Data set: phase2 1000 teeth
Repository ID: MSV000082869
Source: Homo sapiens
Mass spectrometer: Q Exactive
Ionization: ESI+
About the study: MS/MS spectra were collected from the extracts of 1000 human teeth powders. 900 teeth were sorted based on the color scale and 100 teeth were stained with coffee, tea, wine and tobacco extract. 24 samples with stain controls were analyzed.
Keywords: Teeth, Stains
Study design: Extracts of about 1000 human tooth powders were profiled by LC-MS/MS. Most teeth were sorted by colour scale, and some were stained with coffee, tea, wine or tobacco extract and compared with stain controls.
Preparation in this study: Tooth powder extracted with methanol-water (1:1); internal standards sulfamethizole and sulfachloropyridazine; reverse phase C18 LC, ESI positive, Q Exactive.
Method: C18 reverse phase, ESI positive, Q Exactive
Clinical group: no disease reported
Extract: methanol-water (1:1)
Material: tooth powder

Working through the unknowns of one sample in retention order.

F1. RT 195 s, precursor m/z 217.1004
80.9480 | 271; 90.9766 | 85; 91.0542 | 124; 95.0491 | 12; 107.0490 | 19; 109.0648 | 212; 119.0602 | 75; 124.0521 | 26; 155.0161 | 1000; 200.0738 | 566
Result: Ion formula C9H17N2O2S+; adduct and structure open. Much of the strong signal is not assigned to this ion.

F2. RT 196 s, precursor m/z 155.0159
81.0700 | 17; 90.9476 | 42; 91.0542 | 1000 (C7H7+ (loss of O2S)); 95.0492 | 30; 109.0648 | 325; 109.1012 | 31; 113.0707 | 26; 113.9637 | 220; 119.0604 | 110; 131.9742 | 104
Result: [M+H-H2O]+ of C7H8O3S; probably p-Toluenesulfonic acid, Cc1ccc(S(=O)(=O)O)cc1 or a near isomer. Class: Benzene and substituted derivatives.
Ranked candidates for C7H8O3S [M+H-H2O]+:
  0.40 p-Toluenesulfonic acid, Cc1ccc(S(=O)(=O)O)cc1
  0.07 3-methylbenzenesulfonic acid, Cc1cccc(S(=O)(=O)O)c1
  0.53 other

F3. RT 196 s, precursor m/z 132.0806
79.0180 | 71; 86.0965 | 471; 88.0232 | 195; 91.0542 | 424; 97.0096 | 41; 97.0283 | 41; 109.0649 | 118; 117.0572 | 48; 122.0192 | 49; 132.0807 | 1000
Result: Ion formula C9H10N+; adduct and structure open.

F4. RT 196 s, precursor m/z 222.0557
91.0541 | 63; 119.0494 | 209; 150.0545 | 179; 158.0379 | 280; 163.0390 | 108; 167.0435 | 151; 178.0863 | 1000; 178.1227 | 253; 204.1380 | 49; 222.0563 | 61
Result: Ion formula C9H13NNaO2S+; adduct and structure open. Another ion of the same compound would help confirm this.

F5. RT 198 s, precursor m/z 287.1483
81.0699 | 146 (C6H9+); 89.0597 | 431 (C4H9O2+); 109.0648 | 184 (C7H9O+); 113.0597 | 1000 (C6H9O2+); 127.0752 | 131 (C7H11O2+); 133.0859 | 340 (C6H13O3+); 153.0909 | 235 (C9H13O2+); 181.0858 | 717 (C10H13O3+); 199.0965 | 458 (C10H15O4+ (loss of C4H8O2)); 287.1494 | 959 (precursor)
Result: Ion C14H23O6+, likely [M+H]+ of C14H22O6; structure open. A better scan would help confirm this.

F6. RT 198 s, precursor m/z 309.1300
113.0597 | 443 (C6H9O2+ (*CCOC(=O)C(=C)C)); 114.0630 | 246; 156.9876 | 12; 309.1304 | 1000 (precursor)
Result: [M+Na]+ of C14H22O6, probably C=C(C)C(=O)OCCOCCOCCOC(=O)C(=C)C. Class: Carboxylic acids and derivatives.
Ranked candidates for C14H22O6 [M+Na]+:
  0.77 C=C(C)C(=O)OCCOCCOCCOC(=O)C(=C)C
  0.23 other

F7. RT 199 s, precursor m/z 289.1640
89.0597 | 1000 (C4H9O2+); 90.9766 | 303; 113.0597 | 195 (C6H9O2+); 129.0909 | 67 (C7H13O2+); 133.0859 | 969 (C6H13O3+); 139.0391 | 52 (C7H7O3+); 155.1069 | 56 (C9H15O2+); 201.1119 | 61 (C10H17O4+ (loss of C4H8O2)); 220.9348 | 97; 289.1643 | 782 (precursor)
Result: Ion C14H25O6+, likely [M+H]+ of C14H24O6; structure open. A better scan would help confirm this.

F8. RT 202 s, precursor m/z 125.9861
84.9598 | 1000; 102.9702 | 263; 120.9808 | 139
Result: Probably not a sample metabolite as such: calcium adduct ion, CaC3H4NO2+.
